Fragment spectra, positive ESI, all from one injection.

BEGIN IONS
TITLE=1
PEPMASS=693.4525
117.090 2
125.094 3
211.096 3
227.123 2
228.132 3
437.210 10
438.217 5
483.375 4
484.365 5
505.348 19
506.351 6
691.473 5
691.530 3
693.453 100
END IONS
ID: Best ion formula, uncertain: C37H66NaO10+. This ion alone may not settle the call. It comes off at 575 s.

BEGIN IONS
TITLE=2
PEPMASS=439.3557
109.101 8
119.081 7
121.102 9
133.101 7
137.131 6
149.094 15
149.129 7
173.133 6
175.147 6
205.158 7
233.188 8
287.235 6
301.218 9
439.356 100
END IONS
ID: Ion formula C30H47O2+; adduct and structure open. It comes off at 578 s.

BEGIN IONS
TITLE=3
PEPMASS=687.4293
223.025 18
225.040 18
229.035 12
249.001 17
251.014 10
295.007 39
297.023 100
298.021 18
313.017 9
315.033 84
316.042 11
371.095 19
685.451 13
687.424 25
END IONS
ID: No confident formula. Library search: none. It comes off at 581 s.

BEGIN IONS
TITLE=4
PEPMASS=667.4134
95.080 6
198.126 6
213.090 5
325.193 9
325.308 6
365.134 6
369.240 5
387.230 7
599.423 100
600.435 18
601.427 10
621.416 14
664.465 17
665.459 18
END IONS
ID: Best ion formula, uncertain: C38H60NaO8+. This scan alone may not settle the call. It comes off at 584 s.

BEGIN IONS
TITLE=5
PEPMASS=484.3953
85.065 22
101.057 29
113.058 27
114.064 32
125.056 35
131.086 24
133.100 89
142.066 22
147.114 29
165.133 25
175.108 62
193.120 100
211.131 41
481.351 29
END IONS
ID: Best ion formula, uncertain: C28H54NO5+. This scan alone may not settle the call. It comes off at 586 s.

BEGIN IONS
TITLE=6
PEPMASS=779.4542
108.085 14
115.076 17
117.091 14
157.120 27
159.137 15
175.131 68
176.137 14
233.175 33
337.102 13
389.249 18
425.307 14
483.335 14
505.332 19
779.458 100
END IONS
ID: By mass alone: 117.091 C6H13O2+. No confident formula. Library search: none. It comes off at 587 s.

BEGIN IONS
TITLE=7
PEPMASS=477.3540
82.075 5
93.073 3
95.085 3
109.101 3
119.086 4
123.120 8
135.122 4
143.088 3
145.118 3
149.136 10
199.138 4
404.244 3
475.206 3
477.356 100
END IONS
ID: By mass alone: 109.101 C8H13+, 95.085 C7H11+. No confident formula. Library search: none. It comes off at 587 s.

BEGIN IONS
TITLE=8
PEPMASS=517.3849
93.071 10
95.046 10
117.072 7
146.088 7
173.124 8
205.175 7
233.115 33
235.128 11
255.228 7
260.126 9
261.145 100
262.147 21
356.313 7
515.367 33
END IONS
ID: Best ion formula, uncertain: C30H54NaO5+. This scan alone may not settle the call. It comes off at 592 s.
Peak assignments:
- 261.145 C14H22NaO3+
- 95.046 C4H8NaO+

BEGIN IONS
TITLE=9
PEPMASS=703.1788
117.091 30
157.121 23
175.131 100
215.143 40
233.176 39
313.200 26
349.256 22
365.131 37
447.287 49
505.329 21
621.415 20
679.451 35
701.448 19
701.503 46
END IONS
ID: By mass alone: 117.091 C6H13O2+. No confident formula. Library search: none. It comes off at 599 s.

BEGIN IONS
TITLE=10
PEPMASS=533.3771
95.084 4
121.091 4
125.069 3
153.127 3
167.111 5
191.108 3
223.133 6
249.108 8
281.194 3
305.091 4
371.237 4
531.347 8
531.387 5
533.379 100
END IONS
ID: Best ion formula, uncertain: C30H54NaO6+. This scan alone may not settle the call. It comes off at 599 s.

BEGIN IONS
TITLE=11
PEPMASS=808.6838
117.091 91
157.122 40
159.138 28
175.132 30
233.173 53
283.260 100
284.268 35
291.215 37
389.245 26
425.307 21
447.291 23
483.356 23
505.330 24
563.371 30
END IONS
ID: Best ion formula, uncertain: C45H94NO10+. This scan alone may not settle the call. It comes off at 599 s.

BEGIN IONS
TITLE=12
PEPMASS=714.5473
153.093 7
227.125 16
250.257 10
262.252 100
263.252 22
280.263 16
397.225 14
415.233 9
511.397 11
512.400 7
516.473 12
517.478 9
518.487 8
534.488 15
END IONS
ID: Probably HexCer 34:2;O3, C40H75NO9, as [M+H]+. It comes off at 604 s.
Peak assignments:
- 534.488 C34H64NO3+
- 517.478 C38H61+
- 511.397 C30H55O6+
- 415.233 C21H35O8+
- 280.263 C18H34NO+
- 262.252 C18H32N+

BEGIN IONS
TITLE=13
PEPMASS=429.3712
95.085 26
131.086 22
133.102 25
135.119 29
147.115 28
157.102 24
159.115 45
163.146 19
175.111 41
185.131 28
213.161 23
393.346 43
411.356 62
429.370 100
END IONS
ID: Ion formula C29H49O2+; adduct and structure open. This scan alone may not settle the call. It comes off at 606 s.

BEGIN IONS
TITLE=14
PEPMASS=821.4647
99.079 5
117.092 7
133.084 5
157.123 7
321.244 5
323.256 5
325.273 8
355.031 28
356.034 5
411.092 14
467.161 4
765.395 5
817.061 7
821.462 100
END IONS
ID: Best ion formula, uncertain: C42H70NaO14+. This scan alone may not settle the call. It comes off at 607 s.

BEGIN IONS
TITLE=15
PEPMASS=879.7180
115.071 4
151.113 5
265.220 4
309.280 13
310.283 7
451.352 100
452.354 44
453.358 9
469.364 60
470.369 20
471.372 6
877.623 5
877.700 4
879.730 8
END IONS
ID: Best ion formula, uncertain: C58H96NaO4+. Likely class: Steroids and steroid derivatives. It comes off at 608 s.
Peak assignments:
- 451.352 C29H48NaO2+

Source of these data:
Organism: Homo sapiens
Acquired on: maXis
Study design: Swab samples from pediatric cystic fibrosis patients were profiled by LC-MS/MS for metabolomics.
Method: maXis LC-MS/MS
Clinical group: pediatric cystic fibrosis
Project: Pediatric CF samples
